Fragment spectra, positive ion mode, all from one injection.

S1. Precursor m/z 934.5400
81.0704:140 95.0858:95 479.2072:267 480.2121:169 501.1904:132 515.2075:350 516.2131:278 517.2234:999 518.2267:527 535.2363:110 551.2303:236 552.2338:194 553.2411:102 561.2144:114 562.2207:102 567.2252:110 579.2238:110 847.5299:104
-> Fragments with one fitting formula: 95.0858 C7H11+, 81.0704 C6H9+. It comes off at 9.9 min.

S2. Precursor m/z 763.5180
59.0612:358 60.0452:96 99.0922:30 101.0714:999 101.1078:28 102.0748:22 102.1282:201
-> Fragments with one fitting formula: 102.1282 C6H16N+, 101.0714 C4H9N2O+. It comes off at 10.0 min.

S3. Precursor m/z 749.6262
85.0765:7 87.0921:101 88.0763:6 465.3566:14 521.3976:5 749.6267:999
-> Fragments with one fitting formula: 88.0763 C4H10NO+, 87.0921 C4H11N2+, 85.0765 C4H9N2+. It comes off at 10.0 min.

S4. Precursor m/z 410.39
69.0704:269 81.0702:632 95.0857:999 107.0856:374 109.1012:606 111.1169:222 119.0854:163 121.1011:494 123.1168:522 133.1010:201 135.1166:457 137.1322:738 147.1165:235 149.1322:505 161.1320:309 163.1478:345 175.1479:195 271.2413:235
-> Fragments with one fitting formula: 163.1478 C12H19+, 149.1322 C11H17+, 137.1322 C10H17+, 119.0854 C9H11+, 111.1169 C8H15+, 109.1012 C8H13+, 107.0856 C8H11+, 95.0857 C7H11+, 81.0702 C6H9+, 69.0704 C5H9+. It comes off at 10.0 min.

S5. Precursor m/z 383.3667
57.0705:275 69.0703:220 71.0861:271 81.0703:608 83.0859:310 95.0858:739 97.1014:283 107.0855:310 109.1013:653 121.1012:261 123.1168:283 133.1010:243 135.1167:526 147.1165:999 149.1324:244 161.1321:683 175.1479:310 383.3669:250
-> Fragments with one fitting formula: 149.1324 C11H17+, 109.1013 C8H13+, 107.0855 C8H11+, 97.1014 C7H13+, 95.0858 C7H11+, 83.0859 C6H11+, 81.0703 C6H9+, 71.0861 C5H11+, 69.0703 C5H9+, 57.0705 C4H9+. It comes off at 10.0 min.

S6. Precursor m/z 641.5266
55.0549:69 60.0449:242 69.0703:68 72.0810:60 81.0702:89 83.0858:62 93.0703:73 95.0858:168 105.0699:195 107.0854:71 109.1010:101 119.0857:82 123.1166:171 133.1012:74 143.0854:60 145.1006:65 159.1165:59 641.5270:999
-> Fragments with one fitting formula: 159.1165 C12H15+, 143.0854 C11H11+, 119.0857 C9H11+, 109.1010 C8H13+, 107.0854 C8H11+, 105.0699 C8H9+, 95.0858 C7H11+, 93.0703 C7H9+, 83.0858 C6H11+, 81.0702 C6H9+, 72.0810 C4H10N+, 69.0703 C5H9+, 60.0449 C2H6NO+, 55.0549 C4H7+. It comes off at 10.0 min.

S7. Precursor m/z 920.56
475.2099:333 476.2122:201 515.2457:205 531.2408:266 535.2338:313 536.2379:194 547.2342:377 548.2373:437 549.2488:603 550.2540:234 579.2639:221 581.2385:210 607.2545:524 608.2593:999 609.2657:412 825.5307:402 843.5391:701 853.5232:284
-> Likely formula C55H74N4O8 ([M+H]+, ion C55H75N4O8+). The selected precursor is its M+1 isotope peak. Estimated probability 0.75. It comes off at 10.1 min.

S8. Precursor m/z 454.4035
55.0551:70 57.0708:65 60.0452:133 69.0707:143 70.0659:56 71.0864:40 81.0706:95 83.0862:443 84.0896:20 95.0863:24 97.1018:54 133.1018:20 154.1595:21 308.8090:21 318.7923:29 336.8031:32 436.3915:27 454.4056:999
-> Fragments with one fitting formula: 97.1018 C7H13+, 95.0863 C7H11+, 83.0862 C6H11+, 81.0706 C6H9+. It comes off at 10.1 min.

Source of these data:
Sample origin: Euphorbiaceae
MS platform: Q-Exactive Plus
Study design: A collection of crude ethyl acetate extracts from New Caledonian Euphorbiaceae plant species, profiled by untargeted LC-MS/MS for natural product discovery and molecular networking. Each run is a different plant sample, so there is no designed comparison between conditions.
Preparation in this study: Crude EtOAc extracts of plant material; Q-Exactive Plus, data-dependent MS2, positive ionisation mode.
Method: Q-Exactive Plus, ddMS2, positive mode
Material: plant crude extract
Setting: New Caledonia
Extract: ethyl acetate
Project: New Caledonian Euphorbiaceae part1
Accession: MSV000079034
